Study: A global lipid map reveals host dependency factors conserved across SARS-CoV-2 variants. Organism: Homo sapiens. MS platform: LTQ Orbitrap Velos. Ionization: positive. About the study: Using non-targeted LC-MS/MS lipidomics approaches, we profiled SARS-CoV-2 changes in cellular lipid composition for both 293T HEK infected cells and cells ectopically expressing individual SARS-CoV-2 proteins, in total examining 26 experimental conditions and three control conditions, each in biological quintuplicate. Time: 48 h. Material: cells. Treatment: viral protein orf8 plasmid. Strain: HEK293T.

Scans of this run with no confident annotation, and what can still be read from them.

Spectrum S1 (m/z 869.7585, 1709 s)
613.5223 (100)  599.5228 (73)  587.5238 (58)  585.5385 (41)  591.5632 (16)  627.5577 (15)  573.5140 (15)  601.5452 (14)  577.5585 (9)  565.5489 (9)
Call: Ion formula probably C56H101O6+. A better scan would help confirm this.

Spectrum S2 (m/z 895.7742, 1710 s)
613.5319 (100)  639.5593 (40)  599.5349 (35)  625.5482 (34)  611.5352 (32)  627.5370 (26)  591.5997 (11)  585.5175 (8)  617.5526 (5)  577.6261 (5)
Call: The ion is C56H104NaO6+. A better scan would help confirm this.

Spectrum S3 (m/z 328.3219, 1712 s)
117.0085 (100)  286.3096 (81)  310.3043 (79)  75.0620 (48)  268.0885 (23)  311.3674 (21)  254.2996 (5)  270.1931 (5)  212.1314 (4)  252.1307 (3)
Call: Ion formula probably C20H42NO2+. Some main peaks are unassigned, so the spectrum may be mixed.

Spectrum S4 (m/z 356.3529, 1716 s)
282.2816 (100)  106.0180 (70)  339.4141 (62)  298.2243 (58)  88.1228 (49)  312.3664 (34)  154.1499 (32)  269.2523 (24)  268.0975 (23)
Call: The ion is C22H46NO2+.

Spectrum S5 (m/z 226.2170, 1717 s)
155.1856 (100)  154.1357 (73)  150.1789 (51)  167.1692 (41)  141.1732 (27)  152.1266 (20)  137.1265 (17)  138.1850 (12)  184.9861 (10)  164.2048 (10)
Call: Ion formula probably C14H28NO+. A better scan would help confirm this. Some main peaks are unassigned, so the spectrum may be mixed.

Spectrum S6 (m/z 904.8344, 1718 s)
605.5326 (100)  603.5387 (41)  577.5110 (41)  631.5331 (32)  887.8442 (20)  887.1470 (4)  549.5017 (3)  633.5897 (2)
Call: Ion formula probably C57H110NO6+. A better scan would help confirm this.

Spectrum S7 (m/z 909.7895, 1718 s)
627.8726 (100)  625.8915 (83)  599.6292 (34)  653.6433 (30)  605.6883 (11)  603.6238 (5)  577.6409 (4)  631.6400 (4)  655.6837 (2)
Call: The ion is C57H106NaO6+. A better scan would help confirm this. Some main peaks are unassigned, so the spectrum may be mixed.

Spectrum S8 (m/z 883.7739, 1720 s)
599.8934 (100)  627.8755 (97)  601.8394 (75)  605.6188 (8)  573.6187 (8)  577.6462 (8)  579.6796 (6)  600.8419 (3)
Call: The ion is C55H104NaO6+. A better scan would help confirm this. Some main peaks are unassigned, so the spectrum may be mixed.

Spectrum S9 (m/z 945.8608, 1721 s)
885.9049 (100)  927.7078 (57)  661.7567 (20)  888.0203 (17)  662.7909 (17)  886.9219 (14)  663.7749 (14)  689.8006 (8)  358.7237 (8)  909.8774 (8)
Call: Ion formula probably C59H113N2O6+. This ion alone may not settle the call.

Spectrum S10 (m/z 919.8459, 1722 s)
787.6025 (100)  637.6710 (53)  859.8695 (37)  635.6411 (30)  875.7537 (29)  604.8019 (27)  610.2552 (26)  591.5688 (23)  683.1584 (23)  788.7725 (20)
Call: Ion formula probably C57H111N2O6+. This ion alone may not settle the call.

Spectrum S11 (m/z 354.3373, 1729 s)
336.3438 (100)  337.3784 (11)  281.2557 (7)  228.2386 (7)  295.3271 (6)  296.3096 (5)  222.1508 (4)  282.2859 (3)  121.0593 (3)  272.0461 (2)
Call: Ion formula probably C22H44NO2+. Some main peaks are unassigned, so the spectrum may be mixed.

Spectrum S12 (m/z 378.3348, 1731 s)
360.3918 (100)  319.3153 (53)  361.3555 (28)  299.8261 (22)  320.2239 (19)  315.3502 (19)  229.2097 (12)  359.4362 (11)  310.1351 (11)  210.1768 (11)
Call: The ion is C22H45NNaO2+. This ion alone may not settle the call. Some main peaks are unassigned, so the spectrum may be mixed.

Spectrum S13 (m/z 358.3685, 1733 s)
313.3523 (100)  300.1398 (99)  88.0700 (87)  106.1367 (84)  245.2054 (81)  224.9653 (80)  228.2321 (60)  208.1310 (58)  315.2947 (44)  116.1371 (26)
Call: Ion formula probably C22H48NO2+. Some main peaks are unassigned, so the spectrum may be mixed.

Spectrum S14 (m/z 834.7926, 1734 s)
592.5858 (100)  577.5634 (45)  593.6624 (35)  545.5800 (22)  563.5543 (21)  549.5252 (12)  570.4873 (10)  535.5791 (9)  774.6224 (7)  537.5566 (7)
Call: Ion formula probably C53H104NO5+.

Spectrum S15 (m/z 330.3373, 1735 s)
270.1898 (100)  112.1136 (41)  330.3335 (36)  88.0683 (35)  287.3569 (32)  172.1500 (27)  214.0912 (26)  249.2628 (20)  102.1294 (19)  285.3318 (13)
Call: Ion formula probably C20H44NO2+. Some main peaks are unassigned, so the spectrum may be mixed.
